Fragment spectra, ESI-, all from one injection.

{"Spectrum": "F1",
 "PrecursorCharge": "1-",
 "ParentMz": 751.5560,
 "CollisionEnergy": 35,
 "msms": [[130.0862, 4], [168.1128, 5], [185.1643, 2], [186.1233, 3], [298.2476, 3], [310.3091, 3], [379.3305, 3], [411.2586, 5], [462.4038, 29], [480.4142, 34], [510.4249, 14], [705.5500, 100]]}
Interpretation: Ion formula probably C41H75N4O8-. Confidence 0.55. Retention 311 s.
Peak formulas, by exact mass: 168.1128 C8H14N3O- | 411.2586 C20H35N4O5- | 462.4038 C28H52N3O2- | 480.4142 C28H54N3O3- | 705.5500 C40H73N4O6- loss of CH2O2

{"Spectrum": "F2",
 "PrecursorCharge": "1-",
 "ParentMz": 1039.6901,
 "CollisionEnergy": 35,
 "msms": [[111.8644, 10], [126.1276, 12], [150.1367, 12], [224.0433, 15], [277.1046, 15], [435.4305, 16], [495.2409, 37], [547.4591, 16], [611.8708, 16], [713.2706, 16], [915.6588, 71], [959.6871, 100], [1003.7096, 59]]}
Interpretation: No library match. No formula scored well. Losses from the precursor: HCl to 1003.7096. Retention 313 s.

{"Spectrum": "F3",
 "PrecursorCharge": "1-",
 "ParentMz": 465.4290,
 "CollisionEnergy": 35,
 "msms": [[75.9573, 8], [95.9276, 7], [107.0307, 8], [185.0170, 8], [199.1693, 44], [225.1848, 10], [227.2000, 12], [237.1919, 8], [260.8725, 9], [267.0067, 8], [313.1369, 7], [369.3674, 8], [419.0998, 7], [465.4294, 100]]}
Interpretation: Composition C30H57O3-; not identified further. A better scan would help confirm this. Retention 313 s.

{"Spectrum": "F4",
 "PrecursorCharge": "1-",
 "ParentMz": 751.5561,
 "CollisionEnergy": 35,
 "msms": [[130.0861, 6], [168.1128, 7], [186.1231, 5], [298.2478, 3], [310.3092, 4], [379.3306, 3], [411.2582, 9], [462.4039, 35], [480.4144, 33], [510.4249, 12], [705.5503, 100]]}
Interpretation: Ion formula probably C41H75N4O8-. Confidence 0.55. Retention 315 s.
Peak formulas, by exact mass: 130.0861 C6H12NO2- | 168.1128 C8H14N3O- | 186.1231 C8H16N3O2- | 411.2582 C20H35N4O5- | 462.4039 C28H52N3O2- | 480.4144 C28H54N3O3- | 705.5503 C40H73N4O6- loss of CH2O2

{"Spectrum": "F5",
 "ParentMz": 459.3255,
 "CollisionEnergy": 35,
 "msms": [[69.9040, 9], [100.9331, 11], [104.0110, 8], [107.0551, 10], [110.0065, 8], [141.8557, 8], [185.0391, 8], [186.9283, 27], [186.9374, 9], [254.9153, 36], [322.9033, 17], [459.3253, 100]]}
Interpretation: Ion formula probably C32H43O2-. Another ion of the same compound would help confirm this. Much of the strong signal is not assigned to this ion. The spectrum may be mixed. Retention 315 s.

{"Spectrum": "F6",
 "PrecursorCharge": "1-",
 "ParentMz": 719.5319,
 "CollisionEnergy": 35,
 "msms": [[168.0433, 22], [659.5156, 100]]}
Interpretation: Ion formula probably C38H76N2O8P-. A better scan would help confirm this. Retention 315 s.

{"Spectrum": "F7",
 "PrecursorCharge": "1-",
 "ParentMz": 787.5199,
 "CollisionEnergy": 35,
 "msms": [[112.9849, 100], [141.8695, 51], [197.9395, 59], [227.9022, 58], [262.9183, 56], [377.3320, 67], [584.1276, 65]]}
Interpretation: Ion formula probably C39H77N2NaO10P-. Another ion of the same compound would help confirm this. Much of the strong signal is not assigned to this ion. Retention 317 s.

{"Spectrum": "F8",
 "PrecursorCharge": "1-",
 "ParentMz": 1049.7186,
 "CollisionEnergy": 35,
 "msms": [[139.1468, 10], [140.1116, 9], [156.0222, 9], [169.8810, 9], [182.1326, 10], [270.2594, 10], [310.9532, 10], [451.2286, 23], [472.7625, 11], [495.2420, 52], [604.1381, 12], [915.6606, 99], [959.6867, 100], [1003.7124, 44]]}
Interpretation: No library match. No formula scored well. Losses from the precursor: CH2O2 to 1003.7124. Retention 318 s.

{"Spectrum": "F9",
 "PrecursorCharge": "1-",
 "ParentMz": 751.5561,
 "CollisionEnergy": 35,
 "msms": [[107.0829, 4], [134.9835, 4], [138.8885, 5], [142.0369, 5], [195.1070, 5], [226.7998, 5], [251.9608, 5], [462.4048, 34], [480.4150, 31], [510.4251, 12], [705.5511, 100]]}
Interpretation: Ion formula probably C41H75N4O8-. Confidence 0.55. Retention 318 s.
Peak formulas, by exact mass: 462.4048 C28H52N3O2- | 705.5511 C40H73N4O6- loss of CH2O2

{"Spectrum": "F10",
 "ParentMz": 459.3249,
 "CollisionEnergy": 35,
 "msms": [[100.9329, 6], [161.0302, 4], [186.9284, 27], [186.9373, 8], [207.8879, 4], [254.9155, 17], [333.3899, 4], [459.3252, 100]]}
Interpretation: Ion formula probably C32H43O2-. Another ion of the same compound would help confirm this. Retention 318 s.

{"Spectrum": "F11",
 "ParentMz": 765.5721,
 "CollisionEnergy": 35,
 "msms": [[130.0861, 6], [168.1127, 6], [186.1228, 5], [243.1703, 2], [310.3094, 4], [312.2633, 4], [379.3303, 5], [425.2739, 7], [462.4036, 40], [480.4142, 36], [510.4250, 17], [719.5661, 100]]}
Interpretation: Ion formula probably C42H77N4O8-. Confidence 0.71. Retention 320 s.
Peak formulas, by exact mass: 130.0861 C6H12NO2- | 168.1127 C8H14N3O- | 186.1228 C8H16N3O2- | 310.3094 C20H40NO- | 312.2633 C17H34N3O2- | 425.2739 C21H37N4O5- | 462.4036 C28H52N3O2- | 480.4142 C28H54N3O3- | 719.5661 C41H75N4O6- loss of CH2O2

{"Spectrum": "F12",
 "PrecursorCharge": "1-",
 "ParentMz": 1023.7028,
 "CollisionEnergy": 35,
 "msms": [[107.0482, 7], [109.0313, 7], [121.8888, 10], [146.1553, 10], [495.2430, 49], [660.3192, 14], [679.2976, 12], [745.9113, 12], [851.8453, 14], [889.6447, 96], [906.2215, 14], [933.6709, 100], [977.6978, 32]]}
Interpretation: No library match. No formula scored well. Losses from the precursor: CH2O2 to 977.6978. Retention 322 s.

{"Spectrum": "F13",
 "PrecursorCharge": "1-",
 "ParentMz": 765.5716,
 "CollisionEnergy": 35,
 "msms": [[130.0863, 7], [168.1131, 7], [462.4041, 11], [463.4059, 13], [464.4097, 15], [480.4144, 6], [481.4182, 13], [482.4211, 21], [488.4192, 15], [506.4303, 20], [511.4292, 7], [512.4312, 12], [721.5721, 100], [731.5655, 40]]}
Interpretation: Ion formula probably C42H77N4O8-. A better scan would help confirm this. Retention 323 s.

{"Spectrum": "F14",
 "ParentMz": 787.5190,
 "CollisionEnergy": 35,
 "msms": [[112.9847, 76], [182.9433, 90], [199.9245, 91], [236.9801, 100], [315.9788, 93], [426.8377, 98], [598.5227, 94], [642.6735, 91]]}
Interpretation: Ion formula probably C39H77N2NaO10P-. Another ion of the same compound would help confirm this. Retention 323 s.

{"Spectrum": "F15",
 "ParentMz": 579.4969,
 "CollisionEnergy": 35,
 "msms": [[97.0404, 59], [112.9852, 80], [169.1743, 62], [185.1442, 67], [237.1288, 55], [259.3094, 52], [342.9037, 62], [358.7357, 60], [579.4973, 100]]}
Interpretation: Composition C36H67O5-; not identified further. A better scan would help confirm this. Much of the strong signal is not assigned to this ion. The spectrum may be mixed. Retention 324 s.

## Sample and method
Organism: Homo sapiens
Acquired on: Obitrap ID-X Tribrid
Clinical group: deceased body donor
Decomposition stage: Skeletonised
Material: tibial bone
Method: HILIC, negative ESI, metabolomics
Time: 834 days post-mortem
Study: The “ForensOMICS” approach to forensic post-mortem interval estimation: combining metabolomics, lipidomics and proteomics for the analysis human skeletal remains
